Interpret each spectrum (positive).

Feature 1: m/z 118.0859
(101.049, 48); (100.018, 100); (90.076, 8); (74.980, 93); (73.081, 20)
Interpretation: Best ion formula, uncertain: C5H12NO2+. A better scan would help confirm this. Much of the strong signal is not assigned to this ion. Observed at 7.3 min.

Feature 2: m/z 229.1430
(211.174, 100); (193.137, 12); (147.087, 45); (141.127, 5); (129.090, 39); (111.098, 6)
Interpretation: Best ion formula, uncertain: C12H21O4+. A better scan would help confirm this. Much of the strong signal is not assigned to this ion. Observed at 7.3 min.

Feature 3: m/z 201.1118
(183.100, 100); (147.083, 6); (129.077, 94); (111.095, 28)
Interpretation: Best ion formula, uncertain: C10H17O4+. A better scan would help confirm this. Much of the strong signal is not assigned to this ion. Observed at 7.4 min.

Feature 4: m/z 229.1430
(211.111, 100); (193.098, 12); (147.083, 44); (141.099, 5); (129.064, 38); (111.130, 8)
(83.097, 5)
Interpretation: Best ion formula, uncertain: C12H21O4+. A better scan would help confirm this. Much of the strong signal is not assigned to this ion. Observed at 7.4 min.

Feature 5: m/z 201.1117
(183.093, 97); (147.086, 7); (129.090, 100) (C7H13O2+ loss of C3H4O2); (111.118, 29) (C8H15+ loss of C2H2O4)
Interpretation: Best ion formula, uncertain: C10H17O4+. A better scan would help confirm this. Observed at 7.4 min.

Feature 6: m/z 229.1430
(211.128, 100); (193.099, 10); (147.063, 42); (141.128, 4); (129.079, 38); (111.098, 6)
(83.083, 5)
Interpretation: Best ion formula, uncertain: C12H21O4+. A better scan would help confirm this. Much of the strong signal is not assigned to this ion. Observed at 7.4 min.

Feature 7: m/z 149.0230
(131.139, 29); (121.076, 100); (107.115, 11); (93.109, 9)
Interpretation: Best ion formula, uncertain: C8H5O3+. A better scan would help confirm this. Much of the strong signal is not assigned to this ion. Observed at 7.4 min.

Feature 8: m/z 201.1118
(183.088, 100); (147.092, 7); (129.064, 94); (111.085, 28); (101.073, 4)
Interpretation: Best ion formula, uncertain: C10H17O4+. A better scan would help confirm this. Much of the strong signal is not assigned to this ion. Observed at 7.4 min.

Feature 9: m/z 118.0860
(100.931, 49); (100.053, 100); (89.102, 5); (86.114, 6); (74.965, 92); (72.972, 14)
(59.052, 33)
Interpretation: Best ion formula, uncertain: C5H12NO2+. Much of the strong signal is not assigned to this ion. Observed at 7.4 min.

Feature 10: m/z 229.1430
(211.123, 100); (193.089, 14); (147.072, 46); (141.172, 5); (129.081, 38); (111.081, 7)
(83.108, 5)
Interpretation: Composition C12H21O4+; not identified further. A better scan would help confirm this. Much of the strong signal is not assigned to this ion. Observed at 7.4 min.

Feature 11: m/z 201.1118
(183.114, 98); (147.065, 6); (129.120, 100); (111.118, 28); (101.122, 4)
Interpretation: Best ion formula, uncertain: C10H17O4+. A better scan would help confirm this. Much of the strong signal is not assigned to this ion. Observed at 7.4 min.

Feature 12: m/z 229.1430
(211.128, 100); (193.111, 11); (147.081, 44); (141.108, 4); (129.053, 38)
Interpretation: Likely formula C12H20O4 ([M+H]+, ion C12H21O4+). Much of the strong signal is not assigned to this ion. Observed at 7.4 min.

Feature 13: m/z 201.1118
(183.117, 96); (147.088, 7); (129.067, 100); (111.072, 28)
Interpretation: Best ion formula, uncertain: C10H17O4+. A better scan would help confirm this. Much of the strong signal is not assigned to this ion. Observed at 7.4 min.

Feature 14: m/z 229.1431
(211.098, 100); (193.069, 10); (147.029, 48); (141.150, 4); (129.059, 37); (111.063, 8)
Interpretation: Best ion formula, uncertain: C12H21O4+. A better scan would help confirm this. Much of the strong signal is not assigned to this ion. Observed at 7.4 min.

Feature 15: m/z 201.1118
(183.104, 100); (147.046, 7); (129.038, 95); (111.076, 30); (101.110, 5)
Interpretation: Best ion formula, uncertain: C10H17O4+. A better scan would help confirm this. Much of the strong signal is not assigned to this ion. Observed at 7.5 min.

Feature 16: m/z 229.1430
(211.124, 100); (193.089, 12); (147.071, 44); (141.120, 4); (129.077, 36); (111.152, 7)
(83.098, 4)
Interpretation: Best ion formula, uncertain: C12H21O4+. A better scan would help confirm this. Much of the strong signal is not assigned to this ion. Observed at 7.5 min.

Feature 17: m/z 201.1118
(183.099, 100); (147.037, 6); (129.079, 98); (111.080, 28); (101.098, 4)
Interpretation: Best ion formula, uncertain: C10H17O4+. A better scan would help confirm this. Observed at 7.5 min.

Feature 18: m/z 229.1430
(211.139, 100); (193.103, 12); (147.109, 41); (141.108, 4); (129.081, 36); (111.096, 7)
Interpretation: Best ion formula, uncertain: C12H21O4+. A better scan would help confirm this. Much of the strong signal is not assigned to this ion. Observed at 7.5 min.

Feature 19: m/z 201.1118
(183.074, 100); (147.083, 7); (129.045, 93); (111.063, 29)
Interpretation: Best ion formula, uncertain: C10H17O4+. A better scan would help confirm this. Much of the strong signal is not assigned to this ion. Observed at 7.5 min.

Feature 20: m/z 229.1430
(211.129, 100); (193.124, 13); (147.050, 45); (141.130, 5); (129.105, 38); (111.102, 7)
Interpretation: Best ion formula, uncertain: C12H21O4+. A better scan would help confirm this. Observed at 7.5 min.

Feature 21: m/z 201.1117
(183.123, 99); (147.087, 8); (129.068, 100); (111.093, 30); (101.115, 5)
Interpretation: Best ion formula, uncertain: C10H17O4+. A better scan would help confirm this. Much of the strong signal is not assigned to this ion. Observed at 7.5 min.

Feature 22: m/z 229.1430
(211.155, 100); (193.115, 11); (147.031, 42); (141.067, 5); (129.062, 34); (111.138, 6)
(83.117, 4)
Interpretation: Best ion formula, uncertain: C12H21O4+. A better scan would help confirm this. Much of the strong signal is not assigned to this ion. Observed at 7.5 min.

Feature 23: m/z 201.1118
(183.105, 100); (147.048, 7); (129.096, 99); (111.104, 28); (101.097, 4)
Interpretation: Best ion formula, uncertain: C10H17O4+. A better scan would help confirm this. Much of the strong signal is not assigned to this ion. Observed at 7.5 min.

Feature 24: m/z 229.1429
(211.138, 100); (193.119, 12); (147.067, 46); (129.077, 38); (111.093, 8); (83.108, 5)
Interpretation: Best ion formula, uncertain: C12H21O4+. A better scan would help confirm this. Much of the strong signal is not assigned to this ion. Observed at 7.5 min.

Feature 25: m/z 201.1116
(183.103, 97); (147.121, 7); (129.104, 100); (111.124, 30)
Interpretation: Best ion formula, uncertain: C10H17O4+. A better scan would help confirm this. Much of the strong signal is not assigned to this ion. Observed at 7.5 min.

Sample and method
Sample origin: Homo sapiens
Instrument: LTQ Orbitrap Velos (Thermo Scientific)
Sample metadata: material: maternal plasma
Data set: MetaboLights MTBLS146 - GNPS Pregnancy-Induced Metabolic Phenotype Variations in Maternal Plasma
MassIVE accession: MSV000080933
